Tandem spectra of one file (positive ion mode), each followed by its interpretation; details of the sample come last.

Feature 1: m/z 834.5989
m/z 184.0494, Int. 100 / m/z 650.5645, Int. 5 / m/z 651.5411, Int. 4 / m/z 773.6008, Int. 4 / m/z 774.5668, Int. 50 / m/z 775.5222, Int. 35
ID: Ion formula probably C48H85NO8P+. Likely class: Glycerophospholipids. This scan alone may not settle the call. Estimated probability 0.84. RT = 1210 s

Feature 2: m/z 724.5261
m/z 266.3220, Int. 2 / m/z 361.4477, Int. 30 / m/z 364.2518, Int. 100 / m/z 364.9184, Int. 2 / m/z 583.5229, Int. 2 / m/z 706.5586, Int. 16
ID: Ion formula probably C41H75NO7P+. Likely class: Glycerophospholipids. Estimated probability 0.83. RT = 1211 s

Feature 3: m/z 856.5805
m/z 146.9818, Int. 33 = C2H5NaO4P+ / m/z 469.2694, Int. 2 / m/z 513.2379, Int. 4 = C27H39NaO6P+ / m/z 651.5349, Int. 19 = C43H71O4+ / m/z 673.5165, Int. 100 / m/z 674.5242, Int. 5 / m/z 797.5097, Int. 16 = C45H75NaO8P+ (loss of C3H9N) / m/z 856.5820, Int. 3 = C48H84NNaO8P+ (precursor)
ID: A weak lead: PC 40:6, C48H84NO8P, [M+Na]+. Estimated probability 0.61. RT = 1215 s

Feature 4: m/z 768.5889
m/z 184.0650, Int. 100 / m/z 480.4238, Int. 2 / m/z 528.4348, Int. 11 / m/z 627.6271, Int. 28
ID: Likely the lipid PC 36:2 (C44H84NO8P, [M+H-H2O]+). Estimated probability 0.73. RT = 1231 s

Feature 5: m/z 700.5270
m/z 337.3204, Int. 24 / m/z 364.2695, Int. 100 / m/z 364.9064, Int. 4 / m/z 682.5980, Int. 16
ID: Ion formula C39H75NO7P+; adduct and structure open. This scan alone may not settle the call. RT = 1236 s

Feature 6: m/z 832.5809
m/z 146.9819, Int. 38 = C2H5NaO4P+ / m/z 341.3053, Int. 7 = C21H41O3+ / m/z 489.2375, Int. 4 = C25H39NaO6P+ / m/z 627.5352, Int. 15 = C41H71O4+ / m/z 649.5167, Int. 100 / m/z 773.5090, Int. 17 = C43H75NaO8P+ (loss of C3H9N) / m/z 832.5829, Int. 4 = C46H84NNaO8P+ (precursor)
ID: A weak lead: PC 38:4, C46H84NO8P, [M+Na]+. Estimated probability 0.50. RT = 1241 s

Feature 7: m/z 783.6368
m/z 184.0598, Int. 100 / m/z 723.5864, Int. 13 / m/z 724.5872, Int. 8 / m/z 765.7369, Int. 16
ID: Ion formula probably C45H88N2O6P+. This scan alone may not settle the call. RT = 1243 s

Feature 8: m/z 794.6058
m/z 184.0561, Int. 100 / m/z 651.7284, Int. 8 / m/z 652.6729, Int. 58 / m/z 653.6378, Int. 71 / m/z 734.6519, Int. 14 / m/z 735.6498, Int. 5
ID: Ion formula probably C46H85NO7P+. This scan alone may not settle the call. RT = 1246 s

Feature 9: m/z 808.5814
m/z 146.9820, Int. 53 = C2H5NaO4P+ / m/z 465.2381, Int. 3 / m/z 603.5352, Int. 28 = C39H71O4+ / m/z 625.5167, Int. 100 / m/z 749.5100, Int. 65 = C41H75NaO8P+ (loss of C3H9N) / m/z 808.5839, Int. 41 = C44H84NNaO8P+ (precursor)
ID: Ion formula probably C44H84NNaO8P+. Estimated probability 0.64. RT = 1252 s

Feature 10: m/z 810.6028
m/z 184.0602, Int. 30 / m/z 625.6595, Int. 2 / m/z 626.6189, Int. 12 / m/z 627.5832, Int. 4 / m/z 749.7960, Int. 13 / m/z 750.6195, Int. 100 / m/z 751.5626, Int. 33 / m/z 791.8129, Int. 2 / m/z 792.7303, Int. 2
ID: Ion formula probably C46H85NO8P+. This scan alone may not settle the call. RT = 1266 s

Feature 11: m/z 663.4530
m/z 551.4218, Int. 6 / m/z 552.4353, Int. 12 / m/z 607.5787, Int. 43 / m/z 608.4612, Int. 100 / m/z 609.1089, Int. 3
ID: Ion formula C42H64O4P+; adduct and structure open. This scan alone may not settle the call. Much of the strong signal is not assigned to this ion. RT = 1269 s

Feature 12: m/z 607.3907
m/z 383.1410, Int. 3 / m/z 439.2035, Int. 25 = C26H32O4P+ / m/z 495.2663, Int. 100 = C30H40O4P+ / m/z 551.3292, Int. 26 = C34H48O4P+ (loss of C4H8)
ID: Likely formula C38H55O4P ([M+H]+, ion C38H56O4P+). Estimated probability 0.88. RT = 1270 s.
Candidates for C38H55O4P [M+H]+, with the chance of each: 16% CC(C)(C)c1ccc(OP(=O)(Oc2ccc(C(C)(C)C)cc2C(C)(C)C)Oc2ccc(C(C)(C)C)cc2C(C)(C)C)cc1 (in silico); 4% (2-tert-butylphenyl) bis(2,4-ditert-butylphenyl) phosphate, CC(C)(C)c1ccc(OP(=O)(Oc2ccccc2C(C)(C)C)Oc2ccc(C(C)(C)C)cc2C(C)(C)C)c(C(C)(C)C)c1; 80% something else

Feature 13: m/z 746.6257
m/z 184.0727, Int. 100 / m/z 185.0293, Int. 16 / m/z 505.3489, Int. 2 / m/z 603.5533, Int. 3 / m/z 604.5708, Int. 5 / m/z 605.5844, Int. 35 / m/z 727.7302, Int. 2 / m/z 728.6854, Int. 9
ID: Ion formula probably C42H86N2O6P+. What was isolated is the M+1 isotope of that ion. Estimated probability 0.52. RT = 1280 s

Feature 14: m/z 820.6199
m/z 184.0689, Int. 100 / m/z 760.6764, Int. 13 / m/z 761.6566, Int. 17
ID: Ion formula probably C48H87NO7P+. RT = 1288 s

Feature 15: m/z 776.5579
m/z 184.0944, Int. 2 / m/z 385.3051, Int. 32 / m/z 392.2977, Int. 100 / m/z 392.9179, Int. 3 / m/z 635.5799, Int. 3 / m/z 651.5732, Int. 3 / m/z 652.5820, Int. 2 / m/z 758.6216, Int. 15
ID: Ion formula C45H79NO7P+; adduct and structure open. This scan alone may not settle the call. RT = 1290 s

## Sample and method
Source: Homo sapiens
Mass spectrometer: LTQ Velos ETD
This injection: method: LC-MS/MS lipidomics positive mode; material: blood plasma; clinical group: reference population, no known metabolic disease
Study: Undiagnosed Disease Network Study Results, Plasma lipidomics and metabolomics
